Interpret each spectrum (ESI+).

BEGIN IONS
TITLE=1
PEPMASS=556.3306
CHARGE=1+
76.040 10 C2H6NO2+
81.070 7 C6H9+
95.086 14 C7H11+
121.102 11 C9H13+
123.118 8
142.940 10
145.103 26
159.119 12
161.135 11
171.118 12
223.150 8
227.184 8 C14H27S+
251.179 8 C19H23+
267.188 7
267.214 37 C17H31S+
349.296 25 C19H41O5+
377.284 51 C27H37O+ (loss of C2H13NO6S)
378.289 10
434.307 8 C26H44NO2S+ (loss of C3H6O5)
502.299 100 C29H44NO4S+ (loss of 3 H2O)
503.310 36
504.312 9
END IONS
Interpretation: Ion C29H50NO7S+, likely [M+H]+ of C29H49NO7S; structure open. RT 4.2 min.

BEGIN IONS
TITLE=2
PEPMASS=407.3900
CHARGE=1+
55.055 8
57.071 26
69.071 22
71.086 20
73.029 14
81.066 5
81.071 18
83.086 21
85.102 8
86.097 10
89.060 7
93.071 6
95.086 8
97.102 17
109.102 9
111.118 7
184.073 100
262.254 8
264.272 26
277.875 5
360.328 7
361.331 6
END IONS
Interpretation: Low-mass fragments fit 111.118 C8H15+, 97.102 C7H13+, 95.086 C7H11+, 93.071 C7H9+, 89.060 C4H9O2+, 86.097 C5H12N+, 85.102 C6H13+, 83.086 C6H11+, 81.071 C6H9+, 73.029 C3H5O2+, 71.086 C5H11+, 69.071 C5H9+, 57.071 C4H9+, 55.055 C4H7+. RT 5.8 min.

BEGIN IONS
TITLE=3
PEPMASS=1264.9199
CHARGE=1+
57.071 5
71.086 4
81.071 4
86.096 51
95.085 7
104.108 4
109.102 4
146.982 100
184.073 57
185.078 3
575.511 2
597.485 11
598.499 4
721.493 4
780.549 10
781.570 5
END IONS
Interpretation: Low-mass fragments fit 95.085 C7H11+, 86.096 C5H12N+. RT 5.5 min.

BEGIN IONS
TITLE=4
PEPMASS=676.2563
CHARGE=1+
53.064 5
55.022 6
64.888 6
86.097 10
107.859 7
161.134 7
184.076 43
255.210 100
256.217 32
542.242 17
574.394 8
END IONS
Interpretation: Ranked ion formulas (unconfirmed): C26H47NO17P+ (71% of fragment height). Low-mass fragments fit 86.097 C5H12N+. RT 4.7 min.

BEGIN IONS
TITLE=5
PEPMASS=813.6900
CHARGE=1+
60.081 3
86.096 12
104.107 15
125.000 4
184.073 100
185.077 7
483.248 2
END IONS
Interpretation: Low-mass fragments fit 104.107 C5H14NO+, 86.096 C5H12N+. RT 5.0 min.

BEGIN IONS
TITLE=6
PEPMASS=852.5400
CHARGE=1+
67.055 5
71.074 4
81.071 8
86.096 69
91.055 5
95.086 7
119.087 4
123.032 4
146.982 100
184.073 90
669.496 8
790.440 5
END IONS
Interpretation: Low-mass fragments fit 95.086 C7H11+, 91.055 C7H7+, 86.096 C5H12N+, 81.071 C6H9+, 67.055 C5H7+. RT 7.2 min.

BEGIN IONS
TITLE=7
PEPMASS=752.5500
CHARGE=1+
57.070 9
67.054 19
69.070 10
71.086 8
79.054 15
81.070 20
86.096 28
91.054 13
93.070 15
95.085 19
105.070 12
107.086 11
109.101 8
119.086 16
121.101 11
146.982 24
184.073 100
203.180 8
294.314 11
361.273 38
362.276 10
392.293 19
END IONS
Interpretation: Low-mass fragments fit 121.101 C9H13+, 119.086 C9H11+, 109.101 C8H13+, 107.086 C8H11+, 105.070 C8H9+, 95.085 C7H11+, 93.070 C7H9+, 91.054 C7H7+, 86.096 C5H12N+, 81.070 C6H9+, 79.054 C6H7+, 71.086 C5H11+, 69.070 C5H9+, 67.054 C5H7+, 57.070 C4H9+. RT 7.7 min.

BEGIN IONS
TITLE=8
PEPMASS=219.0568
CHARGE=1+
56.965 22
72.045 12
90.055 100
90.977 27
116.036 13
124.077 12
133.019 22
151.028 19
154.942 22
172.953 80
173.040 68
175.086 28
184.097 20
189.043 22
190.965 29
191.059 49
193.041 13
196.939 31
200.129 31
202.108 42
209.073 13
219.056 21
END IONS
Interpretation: Low-mass fragments fit 90.055 C3H8NO2+, 72.045 C3H6NO+. RT 0.6 min.

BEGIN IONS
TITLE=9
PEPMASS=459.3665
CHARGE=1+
55.055 21 C4H7+
57.070 32 C4H9+
67.054 19 C5H7+
69.070 48 C5H9+
71.086 28 C5H11+
81.070 48 C6H9+
83.085 62 C6H11+
95.085 51 C7H11+
97.101 100 C7H13+
107.085 20 C8H11+
109.101 40 C8H13+
111.117 27 C8H15+
121.103 20
123.117 21 C9H15+
125.096 55 C8H13O+
143.108 29
147.117 20 C11H15+
161.134 22
245.226 39 C18H29+
263.236 32
281.247 31 C18H33O2+ (loss of C8H18O4)
299.257 24 C18H35O3+ (loss of C8H16O3)
END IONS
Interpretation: Ion formula probably C26H51O6+. RT 5.5 min.

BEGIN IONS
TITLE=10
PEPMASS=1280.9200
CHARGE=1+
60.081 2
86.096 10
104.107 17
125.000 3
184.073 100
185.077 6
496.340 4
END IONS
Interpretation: Low-mass fragments fit 104.107 C5H14NO+, 86.096 C5H12N+. RT 5.1 min.

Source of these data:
Organism or sample type: Homo sapiens
MS platform: Q Exactive
Preparation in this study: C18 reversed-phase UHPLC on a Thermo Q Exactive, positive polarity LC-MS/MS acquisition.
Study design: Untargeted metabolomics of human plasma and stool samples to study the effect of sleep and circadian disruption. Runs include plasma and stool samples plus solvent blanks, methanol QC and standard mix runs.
Method: C18 RP-UHPLC, positive mode, Q Exactive
Material: blood plasma
Data set: ONR HumanStudy
Keywords: Sleep
Accession: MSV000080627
